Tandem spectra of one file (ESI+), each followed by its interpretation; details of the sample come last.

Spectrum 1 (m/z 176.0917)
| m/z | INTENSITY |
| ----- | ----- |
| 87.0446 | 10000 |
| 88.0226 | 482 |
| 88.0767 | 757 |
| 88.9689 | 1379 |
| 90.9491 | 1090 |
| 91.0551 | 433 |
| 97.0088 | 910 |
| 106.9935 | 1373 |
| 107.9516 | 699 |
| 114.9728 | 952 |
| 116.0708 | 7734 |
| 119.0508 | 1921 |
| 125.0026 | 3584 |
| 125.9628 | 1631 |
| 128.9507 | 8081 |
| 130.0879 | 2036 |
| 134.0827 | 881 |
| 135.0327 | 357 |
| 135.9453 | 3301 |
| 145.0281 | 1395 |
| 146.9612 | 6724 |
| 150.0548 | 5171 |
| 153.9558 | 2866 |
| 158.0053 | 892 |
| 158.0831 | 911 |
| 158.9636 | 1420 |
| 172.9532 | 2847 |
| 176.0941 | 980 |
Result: C7H14NO4+; most likely C7H13NO4 as [M+H]+. No structure assigned. Some main peaks are unassigned, so the spectrum may be mixed. RT 1.4 min.

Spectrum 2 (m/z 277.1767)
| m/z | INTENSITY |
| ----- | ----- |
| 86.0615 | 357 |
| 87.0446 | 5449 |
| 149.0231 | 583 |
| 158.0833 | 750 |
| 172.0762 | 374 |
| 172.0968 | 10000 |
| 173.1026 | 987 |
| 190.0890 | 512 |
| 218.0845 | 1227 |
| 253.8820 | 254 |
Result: Ion formula probably C12H25N2O5+. RT 1.5 min.
Fragment ions: 172.0968: C8H14NO3+ | 149.0231: C8H5O3+ | 87.0446: C4H7O2+

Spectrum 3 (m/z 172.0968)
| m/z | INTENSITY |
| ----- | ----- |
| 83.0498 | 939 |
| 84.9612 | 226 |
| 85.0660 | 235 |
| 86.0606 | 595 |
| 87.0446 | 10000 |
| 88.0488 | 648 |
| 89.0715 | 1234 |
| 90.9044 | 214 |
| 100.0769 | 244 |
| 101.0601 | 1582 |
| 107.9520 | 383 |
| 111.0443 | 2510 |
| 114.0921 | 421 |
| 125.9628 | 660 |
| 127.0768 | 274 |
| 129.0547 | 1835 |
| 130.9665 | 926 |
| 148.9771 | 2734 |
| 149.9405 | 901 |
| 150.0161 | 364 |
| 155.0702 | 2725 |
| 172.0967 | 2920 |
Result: Ion formula probably C8H14NO3+. RT 1.6 min.
Fragment ions: 172.0967: precursor | 155.0702: C8H11O3+ (NH3 lost) | 129.0547: C6H9O3+ (C2H5N lost) | 114.0921: C6H12NO+ (C2H2O2 lost) | 111.0443: C6H7O2+ (C2H7NO lost) | 101.0601: C5H9O2+ (C3H5NO lost) | 87.0446: C4H7O2+ (C4H7NO lost) | 86.0606: C4H8NO+ (C4H6O2 lost) | 83.0498: C5H7O+ (C3H7NO2 lost)

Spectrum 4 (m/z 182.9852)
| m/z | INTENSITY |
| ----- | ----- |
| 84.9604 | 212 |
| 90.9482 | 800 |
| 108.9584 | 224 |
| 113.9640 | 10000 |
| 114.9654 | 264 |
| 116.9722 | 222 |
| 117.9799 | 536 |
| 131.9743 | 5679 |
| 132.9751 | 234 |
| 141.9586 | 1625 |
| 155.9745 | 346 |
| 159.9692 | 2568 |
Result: Likely inorganic or metal-containing ion. RT 1.1 min.

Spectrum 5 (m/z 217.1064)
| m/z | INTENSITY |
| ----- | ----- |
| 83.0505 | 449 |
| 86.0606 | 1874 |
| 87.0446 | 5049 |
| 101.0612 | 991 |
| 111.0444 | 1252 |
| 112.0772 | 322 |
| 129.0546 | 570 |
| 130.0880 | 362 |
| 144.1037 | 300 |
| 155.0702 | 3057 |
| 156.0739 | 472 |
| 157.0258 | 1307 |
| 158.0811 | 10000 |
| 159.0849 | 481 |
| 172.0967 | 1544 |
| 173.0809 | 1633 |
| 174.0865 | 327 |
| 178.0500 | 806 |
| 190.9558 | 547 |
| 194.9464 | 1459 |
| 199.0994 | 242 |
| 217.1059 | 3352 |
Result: Ion formula probably C10H17O5+. This scan alone may not settle the call. Some main peaks are unassigned, so the spectrum may be mixed. RT 1.6 min.

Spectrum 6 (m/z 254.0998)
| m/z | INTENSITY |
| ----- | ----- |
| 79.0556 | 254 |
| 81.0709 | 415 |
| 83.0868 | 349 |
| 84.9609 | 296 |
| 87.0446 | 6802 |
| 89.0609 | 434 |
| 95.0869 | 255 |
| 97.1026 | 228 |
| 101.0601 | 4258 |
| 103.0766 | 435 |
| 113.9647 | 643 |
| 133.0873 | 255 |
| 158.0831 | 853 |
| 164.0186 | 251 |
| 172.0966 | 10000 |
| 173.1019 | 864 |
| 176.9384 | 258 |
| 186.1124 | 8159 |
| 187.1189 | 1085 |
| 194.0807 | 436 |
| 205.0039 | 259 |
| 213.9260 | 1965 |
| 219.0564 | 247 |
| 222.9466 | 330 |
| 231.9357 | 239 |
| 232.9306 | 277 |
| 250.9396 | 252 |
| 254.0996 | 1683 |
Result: [M+Na]+ of C10H17NO5; best candidate, uncertain: 2-[acetyl(2-acetyloxyethyl)amino]ethyl acetate, CC(=O)OCCN(CCOC(C)=O)C(C)=O. RT 1.7 min.
Fragment ions: 254.0996: precursor | 194.0807: C10H12NO3+ (H5NaO2 lost) | 186.1124: C9H16NO3+ (CHNaO2 lost) | 172.0966: C8H14NO3+ (C2H3NaO2 lost) | 103.0766: C5H11O2+ | 101.0601: C5H9O2+ | 89.0609: C4H9O2+ | 87.0446: C4H7O2+ | 81.0709: C6H9+
Candidates for C10H17NO5 [M+Na]+, with the chance of each: 2-[acetyl(2-acetyloxyethyl)amino]ethyl acetate, CC(=O)OCCN(CCOC(C)=O)C(C)=O 0.61 | something else 0.39

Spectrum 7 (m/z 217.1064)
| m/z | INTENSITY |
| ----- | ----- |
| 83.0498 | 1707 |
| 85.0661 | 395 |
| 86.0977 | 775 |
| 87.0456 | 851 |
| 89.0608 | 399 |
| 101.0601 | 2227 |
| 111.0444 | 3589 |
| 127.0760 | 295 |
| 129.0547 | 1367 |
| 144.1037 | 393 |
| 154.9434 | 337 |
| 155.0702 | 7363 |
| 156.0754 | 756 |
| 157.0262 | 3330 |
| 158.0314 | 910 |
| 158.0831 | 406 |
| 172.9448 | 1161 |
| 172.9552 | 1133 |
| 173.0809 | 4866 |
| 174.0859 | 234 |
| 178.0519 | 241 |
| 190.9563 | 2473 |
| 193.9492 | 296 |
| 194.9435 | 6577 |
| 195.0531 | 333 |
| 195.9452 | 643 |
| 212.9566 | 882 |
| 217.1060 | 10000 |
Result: By mass alone: 129.0547 C6H9O3+, 111.0444 C6H7O2+, 101.0601 C5H9O2+, 83.0498 C5H7O+. RT 1.2 min.

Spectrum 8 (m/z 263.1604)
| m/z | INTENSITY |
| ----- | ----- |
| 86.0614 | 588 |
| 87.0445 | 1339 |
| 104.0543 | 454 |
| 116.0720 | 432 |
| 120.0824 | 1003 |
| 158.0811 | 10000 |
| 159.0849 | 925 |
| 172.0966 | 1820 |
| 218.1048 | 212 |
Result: Ion formula probably C11H23N2O5+. RT 1.6 min.
Fragment ions: 172.0966: C8H14NO3+ (C3H9NO2 lost) | 158.0811: C7H12NO3+ | 87.0445: C4H7O2+
Candidates, with the chance of each: NCCOCCOCCNC(=O)CCCC(=O)O as [M+H]+ 0.06 | 2-(butanoylamino)-5-ethoxy-5-oxopentanoic acid, CCCC(=O)NC(CCC(=O)OCC)C(=O)O as [M+NH4]+ 0.06 | something else 0.88

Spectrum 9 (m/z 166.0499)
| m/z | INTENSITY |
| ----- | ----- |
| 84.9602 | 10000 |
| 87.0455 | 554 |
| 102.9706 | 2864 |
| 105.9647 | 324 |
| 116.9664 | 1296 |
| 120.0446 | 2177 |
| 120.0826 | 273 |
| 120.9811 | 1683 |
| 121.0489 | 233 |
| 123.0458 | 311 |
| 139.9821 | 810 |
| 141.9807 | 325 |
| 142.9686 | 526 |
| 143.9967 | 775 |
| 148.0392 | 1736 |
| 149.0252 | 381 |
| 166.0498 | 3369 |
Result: Likely metal adduct ion. RT 1.8 min.

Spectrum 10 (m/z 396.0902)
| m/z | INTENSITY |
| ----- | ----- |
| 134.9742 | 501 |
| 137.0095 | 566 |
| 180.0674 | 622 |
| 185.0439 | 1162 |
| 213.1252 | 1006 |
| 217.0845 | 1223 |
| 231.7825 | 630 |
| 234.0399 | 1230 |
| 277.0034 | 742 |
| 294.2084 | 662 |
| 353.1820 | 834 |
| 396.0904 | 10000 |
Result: [M+Na]+ of C15H19NO10; a weak lead is DIMBOA + O-Hex, COc1ccc2c(c1)OC(OC1OC(CO)C(O)C(O)C1O)C(=O)N2O or something close to it. RT 1.2 min.

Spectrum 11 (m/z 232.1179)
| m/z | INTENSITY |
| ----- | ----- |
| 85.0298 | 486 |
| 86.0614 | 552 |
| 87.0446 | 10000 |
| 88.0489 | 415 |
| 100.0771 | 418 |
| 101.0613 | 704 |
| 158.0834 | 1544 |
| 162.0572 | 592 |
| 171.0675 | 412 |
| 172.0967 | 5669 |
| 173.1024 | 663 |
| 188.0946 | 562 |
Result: C10H18NO5+; most likely C10H17NO5 as [M+H]+. No structure assigned. Class: Carboxylic acids and derivatives. This scan alone may not settle the call. RT 1.6 min.
Fragment ions: 172.0967: C8H14NO3+ (C2H4O2 lost) | 87.0446: C4H7O2+
Candidates for C10H17NO5 [M+H]+, with the chance of each: 2-[acetyl(2-acetyloxyethyl)amino]ethyl acetate, CC(=O)OCCN(CCOC(C)=O)C(C)=O 0.05 | 5-(3-carboxypropylamino)-3-methyl-5-oxopentanoic acid, CC(CC(=O)O)CC(=O)NCCCC(=O)O 0.03 | CC(C)C(NC(=O)CCCC(=O)O)C(=O)O 0.03 | something else 0.89

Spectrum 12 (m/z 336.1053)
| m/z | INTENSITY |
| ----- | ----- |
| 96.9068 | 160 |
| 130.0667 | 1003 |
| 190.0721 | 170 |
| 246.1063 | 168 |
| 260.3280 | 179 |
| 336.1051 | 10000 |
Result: Ion formula C14H19NNaO7+; adduct and structure open. This ion alone may not settle the call. RT 1.2 min.

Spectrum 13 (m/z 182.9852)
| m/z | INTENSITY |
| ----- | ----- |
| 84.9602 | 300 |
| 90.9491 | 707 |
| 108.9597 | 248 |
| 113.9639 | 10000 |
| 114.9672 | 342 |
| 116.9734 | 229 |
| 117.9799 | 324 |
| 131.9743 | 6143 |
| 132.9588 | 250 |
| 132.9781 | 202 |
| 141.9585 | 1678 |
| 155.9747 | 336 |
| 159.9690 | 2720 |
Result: Likely inorganic or metal-containing ion. RT 1.8 min.

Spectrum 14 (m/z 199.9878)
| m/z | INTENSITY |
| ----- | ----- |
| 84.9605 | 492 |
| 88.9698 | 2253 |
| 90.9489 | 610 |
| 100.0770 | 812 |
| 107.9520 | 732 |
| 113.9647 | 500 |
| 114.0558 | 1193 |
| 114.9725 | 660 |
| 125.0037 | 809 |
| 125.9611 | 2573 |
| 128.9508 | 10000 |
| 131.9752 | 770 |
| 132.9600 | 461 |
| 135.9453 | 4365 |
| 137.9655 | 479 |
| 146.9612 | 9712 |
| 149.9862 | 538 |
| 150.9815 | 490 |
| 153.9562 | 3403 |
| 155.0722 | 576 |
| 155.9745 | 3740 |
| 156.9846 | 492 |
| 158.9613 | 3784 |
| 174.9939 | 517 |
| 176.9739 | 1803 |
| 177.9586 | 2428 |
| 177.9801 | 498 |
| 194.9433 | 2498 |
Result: Likely inorganic or metal-containing ion. RT 1.5 min.

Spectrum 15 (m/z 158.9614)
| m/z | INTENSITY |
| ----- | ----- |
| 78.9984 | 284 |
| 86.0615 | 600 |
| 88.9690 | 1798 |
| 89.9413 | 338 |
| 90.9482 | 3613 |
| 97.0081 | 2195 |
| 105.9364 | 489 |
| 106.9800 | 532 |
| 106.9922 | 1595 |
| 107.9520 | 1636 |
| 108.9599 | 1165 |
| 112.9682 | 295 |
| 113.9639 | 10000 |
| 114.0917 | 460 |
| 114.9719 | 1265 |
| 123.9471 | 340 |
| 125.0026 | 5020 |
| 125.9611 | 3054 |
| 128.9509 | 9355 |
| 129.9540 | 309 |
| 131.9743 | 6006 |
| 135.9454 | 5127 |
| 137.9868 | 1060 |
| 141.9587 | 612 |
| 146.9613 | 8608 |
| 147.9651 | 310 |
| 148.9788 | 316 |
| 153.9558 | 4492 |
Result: Likely inorganic or metal-containing ion. RT 1.5 min.

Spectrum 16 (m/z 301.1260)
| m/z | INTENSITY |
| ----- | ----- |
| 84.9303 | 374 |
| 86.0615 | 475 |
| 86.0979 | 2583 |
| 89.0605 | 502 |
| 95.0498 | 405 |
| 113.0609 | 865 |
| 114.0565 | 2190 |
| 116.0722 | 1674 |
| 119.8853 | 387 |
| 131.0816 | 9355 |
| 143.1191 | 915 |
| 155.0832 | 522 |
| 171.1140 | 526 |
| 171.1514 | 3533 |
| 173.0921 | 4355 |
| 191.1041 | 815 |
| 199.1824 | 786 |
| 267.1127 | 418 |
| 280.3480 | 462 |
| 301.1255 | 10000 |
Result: By mass alone: 173.0921 C7H13N2O3+, 131.0816 C5H11N2O2+, 89.0605 C4H9O2+. RT 1.5 min.

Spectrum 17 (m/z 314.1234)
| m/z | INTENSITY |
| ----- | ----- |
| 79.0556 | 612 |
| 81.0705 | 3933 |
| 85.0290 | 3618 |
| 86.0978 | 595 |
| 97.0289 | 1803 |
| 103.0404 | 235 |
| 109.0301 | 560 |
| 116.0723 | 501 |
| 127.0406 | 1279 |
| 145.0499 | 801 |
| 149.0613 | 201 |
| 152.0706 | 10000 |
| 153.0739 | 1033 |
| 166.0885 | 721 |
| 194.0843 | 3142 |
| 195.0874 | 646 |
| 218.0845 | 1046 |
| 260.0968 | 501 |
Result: Ion formula probably C14H20NO7+. This ion alone may not settle the call. RT 1.2 min.
Fragment ions: 152.0706: C8H10NO2+ | 145.0499: C6H9O4+ | 97.0289: C5H5O2+ | 85.0290: C4H5O2+ | 81.0705: C6H9+

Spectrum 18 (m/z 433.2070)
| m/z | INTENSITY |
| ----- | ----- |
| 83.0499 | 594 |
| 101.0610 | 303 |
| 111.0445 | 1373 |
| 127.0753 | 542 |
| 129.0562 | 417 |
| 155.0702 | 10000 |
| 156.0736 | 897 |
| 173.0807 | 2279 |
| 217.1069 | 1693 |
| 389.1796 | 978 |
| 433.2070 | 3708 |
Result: [M+H]+ of C20H32O10; best candidate, uncertain: 1,4,7,14,17,20-hexaoxacyclohexacosane-8,13,21,26-tetrone, O=C1CCCCC(=O)OCCOCCOC(=O)CCCCC(=O)OCCOCCO1. Class: Carboxylic acids and derivatives. RT 1.4 min.
Fragment ions: 433.2070: precursor | 217.1069: C10H17O5+ | 173.0807: C8H13O4+ | 155.0702: C8H11O3+ | 127.0753: C7H11O2+ | 111.0445: C6H7O2+ | 83.0499: C5H7O+
Candidates for C20H32O10 [M+H]+, with the chance of each: 1,4,7,14,17,20-hexaoxacyclohexacosane-8,13,21,26-tetrone, O=C1CCCCC(=O)OCCOCCOC(=O)CCCCC(=O)OCCOCCO1 0.67 | something else 0.33

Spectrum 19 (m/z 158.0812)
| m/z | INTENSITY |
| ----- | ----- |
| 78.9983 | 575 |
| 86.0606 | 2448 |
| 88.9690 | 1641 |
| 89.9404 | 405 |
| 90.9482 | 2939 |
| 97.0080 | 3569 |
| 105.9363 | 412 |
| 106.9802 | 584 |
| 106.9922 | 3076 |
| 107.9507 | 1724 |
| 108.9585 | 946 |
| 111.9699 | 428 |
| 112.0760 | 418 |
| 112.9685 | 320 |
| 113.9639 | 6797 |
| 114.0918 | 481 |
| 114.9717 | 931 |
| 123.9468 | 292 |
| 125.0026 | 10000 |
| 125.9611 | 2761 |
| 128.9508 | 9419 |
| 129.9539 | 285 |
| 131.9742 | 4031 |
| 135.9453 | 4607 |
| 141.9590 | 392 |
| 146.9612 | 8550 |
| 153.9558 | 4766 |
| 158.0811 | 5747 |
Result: Ion formula C7H12NO3+; adduct and structure open. This ion alone may not settle the call. Some main peaks are unassigned, so the spectrum may be mixed. RT 1.6 min.

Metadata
Organism or sample type: Zea mays
Mass spectrometer: Q-Exactive
Method: Q-Exactive LC-MS/MS
Title: 3D-Maize I
